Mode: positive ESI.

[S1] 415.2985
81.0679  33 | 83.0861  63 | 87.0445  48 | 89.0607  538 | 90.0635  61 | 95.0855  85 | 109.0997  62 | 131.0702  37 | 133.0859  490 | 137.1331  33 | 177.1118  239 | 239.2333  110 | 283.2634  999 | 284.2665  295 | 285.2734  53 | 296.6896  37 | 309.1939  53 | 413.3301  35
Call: By mass alone: 95.0855 C7H11+, 83.0861 C6H11+. Retention time: 442 s.

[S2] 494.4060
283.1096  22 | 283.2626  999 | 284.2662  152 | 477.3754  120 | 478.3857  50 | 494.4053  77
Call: Composition C26H56NO7+; not identified further. Some main peaks are unassigned, so the spectrum may be mixed. Retention time: 451 s.

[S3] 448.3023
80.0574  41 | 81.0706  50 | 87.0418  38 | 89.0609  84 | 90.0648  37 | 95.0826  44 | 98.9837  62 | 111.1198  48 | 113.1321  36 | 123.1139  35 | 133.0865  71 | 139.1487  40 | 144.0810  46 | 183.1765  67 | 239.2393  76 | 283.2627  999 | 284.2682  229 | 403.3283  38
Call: Ion formula probably C26H42NO5+. A better scan would help confirm this. Retention time: 441 s.
Peak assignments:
283.2627: C18H35O2+
144.0810: C10H10N+
139.1487: C10H19+
81.0706: C6H9+

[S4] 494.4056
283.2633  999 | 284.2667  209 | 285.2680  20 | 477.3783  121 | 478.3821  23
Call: Composition C26H56NO7+; not identified further. Some main peaks are unassigned, so the spectrum may be mixed. Retention time: 453 s.

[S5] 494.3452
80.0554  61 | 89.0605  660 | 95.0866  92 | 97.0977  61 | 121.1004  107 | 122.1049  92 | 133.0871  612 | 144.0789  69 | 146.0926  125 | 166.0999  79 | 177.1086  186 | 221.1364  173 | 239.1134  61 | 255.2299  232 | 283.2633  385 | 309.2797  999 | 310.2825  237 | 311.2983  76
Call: Ion formula probably C28H48NO6+. A better scan would help confirm this. Retention time: 445 s.
Peak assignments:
309.2797: C20H37O2+
283.2633: C18H35O2+
255.2299: C16H31O2+
121.1004: C9H13+

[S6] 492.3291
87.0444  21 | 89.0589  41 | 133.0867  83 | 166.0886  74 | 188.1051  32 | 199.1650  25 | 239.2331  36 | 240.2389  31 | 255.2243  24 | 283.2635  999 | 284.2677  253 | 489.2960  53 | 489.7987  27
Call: Ion formula probably C28H46NO6+. A better scan would help confirm this. Retention time: 440 s.
Peak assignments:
283.2635: C18H35O2+

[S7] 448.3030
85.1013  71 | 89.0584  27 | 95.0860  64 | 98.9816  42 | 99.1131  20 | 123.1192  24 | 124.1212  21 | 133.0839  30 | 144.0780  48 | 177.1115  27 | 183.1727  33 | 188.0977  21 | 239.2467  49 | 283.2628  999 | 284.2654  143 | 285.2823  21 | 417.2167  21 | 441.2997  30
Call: Ion formula probably C26H42NO5+. A better scan would help confirm this. Retention time: 442 s.
Peak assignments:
283.2628: C18H35O2+
95.0860: C7H11+
85.1013: C6H13+

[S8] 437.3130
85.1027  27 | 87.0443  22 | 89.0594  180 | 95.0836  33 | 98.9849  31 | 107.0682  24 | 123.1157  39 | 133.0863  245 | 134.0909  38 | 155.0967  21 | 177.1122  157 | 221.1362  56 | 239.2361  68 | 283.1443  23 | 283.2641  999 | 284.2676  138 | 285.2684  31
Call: Ion formula probably C28H41N2O2+. A better scan would help confirm this. Retention time: 442 s.
Peak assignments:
283.2641: C18H35O2+
239.2361: C16H31O+

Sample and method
Organism or sample type: Homo sapiens
MS platform: maXis impact HD
Sample: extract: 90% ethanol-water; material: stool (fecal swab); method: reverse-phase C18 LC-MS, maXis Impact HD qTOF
Dataset: American Gut Phase 1 - Metabolomics
